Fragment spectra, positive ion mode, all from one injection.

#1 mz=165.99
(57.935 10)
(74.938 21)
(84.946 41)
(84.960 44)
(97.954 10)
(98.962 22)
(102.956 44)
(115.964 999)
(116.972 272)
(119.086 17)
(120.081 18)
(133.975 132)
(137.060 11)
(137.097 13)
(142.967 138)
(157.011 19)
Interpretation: Likely inorganic or metal-containing ion. RT 325 s.

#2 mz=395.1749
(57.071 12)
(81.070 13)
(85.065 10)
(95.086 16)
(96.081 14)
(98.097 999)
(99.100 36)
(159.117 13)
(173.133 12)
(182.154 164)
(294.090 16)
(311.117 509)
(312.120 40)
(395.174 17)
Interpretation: By mass alone: 98.097 C6H12N+. RT 324 s.

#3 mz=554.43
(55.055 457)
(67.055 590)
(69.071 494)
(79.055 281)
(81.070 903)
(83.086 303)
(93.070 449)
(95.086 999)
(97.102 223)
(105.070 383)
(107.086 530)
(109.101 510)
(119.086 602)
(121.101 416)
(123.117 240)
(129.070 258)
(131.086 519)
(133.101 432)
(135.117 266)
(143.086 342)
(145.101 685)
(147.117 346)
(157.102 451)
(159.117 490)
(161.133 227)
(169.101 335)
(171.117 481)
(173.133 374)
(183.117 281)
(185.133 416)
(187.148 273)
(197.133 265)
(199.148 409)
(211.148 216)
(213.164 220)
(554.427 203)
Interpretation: By mass alone: 173.133 C13H17+, 171.117 C13H15+, 169.101 C13H13+, 161.133 C12H17+, 159.117 C12H15+, 157.102 C12H13+, 147.117 C11H15+, 145.101 C11H13+, 143.086 C11H11+, 135.117 C10H15+, 133.101 C10H13+, 131.086 C10H11+, 129.070 C10H9+, 123.117 C9H15+, 119.086 C9H11+, 109.101 C8H13+, 107.086 C8H11+, 105.070 C8H9+, 97.102 C7H13+, 95.086 C7H11+, 93.070 C7H9+, 83.086 C6H11+, 81.070 C6H9+, 79.055 C6H7+. RT 318 s.

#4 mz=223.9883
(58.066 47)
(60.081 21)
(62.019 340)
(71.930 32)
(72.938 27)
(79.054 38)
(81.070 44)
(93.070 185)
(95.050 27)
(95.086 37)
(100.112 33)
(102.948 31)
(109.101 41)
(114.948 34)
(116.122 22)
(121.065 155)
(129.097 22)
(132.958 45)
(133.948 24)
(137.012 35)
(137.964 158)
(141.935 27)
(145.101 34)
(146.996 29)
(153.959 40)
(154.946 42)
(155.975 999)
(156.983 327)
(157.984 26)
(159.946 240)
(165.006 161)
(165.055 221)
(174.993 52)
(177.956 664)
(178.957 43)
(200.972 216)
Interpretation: Likely inorganic or metal-containing ion. RT 316 s.

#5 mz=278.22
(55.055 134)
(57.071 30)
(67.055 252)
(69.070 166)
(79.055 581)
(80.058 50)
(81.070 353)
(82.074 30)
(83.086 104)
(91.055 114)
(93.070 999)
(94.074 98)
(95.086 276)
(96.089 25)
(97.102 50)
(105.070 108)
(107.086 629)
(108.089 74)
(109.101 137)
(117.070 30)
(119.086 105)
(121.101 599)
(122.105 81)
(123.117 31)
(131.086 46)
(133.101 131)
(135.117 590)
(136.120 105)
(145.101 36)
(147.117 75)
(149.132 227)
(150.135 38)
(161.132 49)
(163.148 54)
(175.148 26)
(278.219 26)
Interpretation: Ion formula probably C18H29O2+. The selected precursor is its M+1 isotope peak. RT 318 s.

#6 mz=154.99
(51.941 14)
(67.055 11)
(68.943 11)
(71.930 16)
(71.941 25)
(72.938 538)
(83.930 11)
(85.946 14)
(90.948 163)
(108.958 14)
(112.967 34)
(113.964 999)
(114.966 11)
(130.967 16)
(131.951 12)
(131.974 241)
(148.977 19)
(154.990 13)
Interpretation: Likely inorganic or metal-containing ion. RT 322 s.

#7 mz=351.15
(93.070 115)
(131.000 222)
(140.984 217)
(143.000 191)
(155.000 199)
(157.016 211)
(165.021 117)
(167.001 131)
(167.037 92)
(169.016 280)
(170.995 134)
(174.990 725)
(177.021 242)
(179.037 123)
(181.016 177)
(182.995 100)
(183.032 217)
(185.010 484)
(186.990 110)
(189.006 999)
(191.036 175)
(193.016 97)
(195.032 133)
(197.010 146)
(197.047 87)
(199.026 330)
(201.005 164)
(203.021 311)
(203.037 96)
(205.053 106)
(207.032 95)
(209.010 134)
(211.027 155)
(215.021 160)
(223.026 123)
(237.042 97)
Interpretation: Likely nickel adduct ion: NiC15H33O3S+. RT 321 s.

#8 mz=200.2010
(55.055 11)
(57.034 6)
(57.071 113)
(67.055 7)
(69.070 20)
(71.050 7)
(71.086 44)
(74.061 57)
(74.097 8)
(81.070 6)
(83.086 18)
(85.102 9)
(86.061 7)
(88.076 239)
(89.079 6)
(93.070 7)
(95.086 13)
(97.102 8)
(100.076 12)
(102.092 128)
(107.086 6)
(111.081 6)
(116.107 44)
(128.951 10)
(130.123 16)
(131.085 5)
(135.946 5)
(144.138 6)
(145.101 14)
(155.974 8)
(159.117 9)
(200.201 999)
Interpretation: By mass alone: 130.123 C7H16NO+, 116.107 C6H14NO+, 102.092 C5H12NO+, 88.076 C4H10NO+, 83.086 C6H11+, 74.061 C3H8NO+, 71.086 C5H11+, 69.070 C5H9+. RT 323 s.

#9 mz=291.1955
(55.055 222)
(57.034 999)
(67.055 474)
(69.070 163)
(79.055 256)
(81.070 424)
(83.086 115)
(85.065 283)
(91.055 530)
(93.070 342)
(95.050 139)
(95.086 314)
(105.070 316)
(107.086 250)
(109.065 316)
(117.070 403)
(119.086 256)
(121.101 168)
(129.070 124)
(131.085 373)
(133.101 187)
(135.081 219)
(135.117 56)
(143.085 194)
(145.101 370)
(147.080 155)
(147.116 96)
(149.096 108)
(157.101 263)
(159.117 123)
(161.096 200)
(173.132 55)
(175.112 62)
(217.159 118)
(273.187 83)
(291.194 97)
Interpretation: By mass alone: 173.132 C13H17+, 159.117 C12H15+, 157.101 C12H13+, 149.096 C10H13O+, 147.080 C10H11O+, 145.101 C11H13+, 143.085 C11H11+, 135.117 C10H15+, 135.081 C9H11O+, 133.101 C10H13+, 131.085 C10H11+, 129.070 C10H9+, 119.086 C9H11+, 117.070 C9H9+, 109.065 C7H9O+, 107.086 C8H11+, 105.070 C8H9+, 95.086 C7H11+, 95.050 C6H7O+, 93.070 C7H9+, 91.055 C7H7+, 85.065 C5H9O+, 83.086 C6H11+, 81.070 C6H9+, 79.055 C6H7+, 69.070 C5H9+, 67.055 C5H7+. Often a marker: 91.055 (benzyl or tropylium); isomers are possible. RT 316 s.

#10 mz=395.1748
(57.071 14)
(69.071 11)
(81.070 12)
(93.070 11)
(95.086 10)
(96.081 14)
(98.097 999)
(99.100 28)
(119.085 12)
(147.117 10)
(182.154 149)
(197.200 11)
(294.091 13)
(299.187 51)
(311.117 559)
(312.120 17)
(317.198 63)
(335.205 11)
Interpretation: By mass alone: 98.097 C6H12N+. RT 319 s.

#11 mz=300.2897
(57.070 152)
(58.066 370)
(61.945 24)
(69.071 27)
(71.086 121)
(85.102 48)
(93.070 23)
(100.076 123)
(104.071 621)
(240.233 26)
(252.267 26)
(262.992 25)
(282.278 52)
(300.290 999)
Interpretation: By mass alone: 104.071 C4H10NO2+, 100.076 C5H10NO+, 85.102 C6H13+, 71.086 C5H11+, 57.070 C4H9+. RT 316 s.

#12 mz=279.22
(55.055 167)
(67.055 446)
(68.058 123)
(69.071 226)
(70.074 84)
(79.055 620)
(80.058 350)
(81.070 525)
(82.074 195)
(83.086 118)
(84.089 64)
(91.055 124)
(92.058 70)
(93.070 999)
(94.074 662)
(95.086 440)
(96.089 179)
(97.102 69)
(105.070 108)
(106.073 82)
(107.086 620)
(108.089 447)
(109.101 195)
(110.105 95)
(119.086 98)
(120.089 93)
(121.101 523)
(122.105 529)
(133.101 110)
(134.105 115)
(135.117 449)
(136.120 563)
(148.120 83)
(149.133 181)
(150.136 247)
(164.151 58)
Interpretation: By mass alone: 79.055 C6H7+, 69.071 C5H9+, 67.055 C5H7+. RT 321 s.

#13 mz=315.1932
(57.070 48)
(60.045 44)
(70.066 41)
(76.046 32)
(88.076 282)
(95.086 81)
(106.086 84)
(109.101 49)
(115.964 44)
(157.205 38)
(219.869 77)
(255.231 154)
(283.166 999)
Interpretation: By mass alone: 106.086 C4H12NO2+, 95.086 C7H11+, 88.076 C4H10NO+. RT 315 s.

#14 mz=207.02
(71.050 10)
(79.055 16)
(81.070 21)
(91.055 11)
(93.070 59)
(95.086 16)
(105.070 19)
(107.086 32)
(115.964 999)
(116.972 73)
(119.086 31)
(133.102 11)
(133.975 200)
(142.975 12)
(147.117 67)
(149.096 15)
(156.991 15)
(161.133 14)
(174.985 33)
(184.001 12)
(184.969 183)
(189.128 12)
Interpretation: Likely inorganic or metal-containing ion. RT 317 s.

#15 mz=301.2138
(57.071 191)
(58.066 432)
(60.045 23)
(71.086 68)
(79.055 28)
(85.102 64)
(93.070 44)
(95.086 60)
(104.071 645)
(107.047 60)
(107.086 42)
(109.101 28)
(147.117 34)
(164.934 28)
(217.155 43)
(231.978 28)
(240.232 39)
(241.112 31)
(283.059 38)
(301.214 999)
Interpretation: By mass alone: 147.117 C11H15+, 107.086 C8H11+, 104.071 C4H10NO2+, 95.086 C7H11+, 93.070 C7H9+, 85.102 C6H13+, 71.086 C5H11+. RT 322 s.

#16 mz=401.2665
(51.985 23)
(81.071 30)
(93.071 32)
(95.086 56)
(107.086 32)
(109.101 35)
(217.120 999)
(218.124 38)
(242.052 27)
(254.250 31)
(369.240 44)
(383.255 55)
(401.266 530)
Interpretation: By mass alone: 95.086 C7H11+. RT 315 s.

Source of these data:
Organism or sample type: Euphorbiaceae
MS platform: Q-Exactive Plus
Preparation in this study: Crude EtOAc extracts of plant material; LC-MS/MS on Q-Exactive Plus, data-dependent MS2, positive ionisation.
Method: Q-Exactive Plus, ddMS2, positive mode
Extract: ethyl acetate
Material: plant crude extract
Setting: New Caledonia
Data set: New Caledonian Euphorbiaceae part2
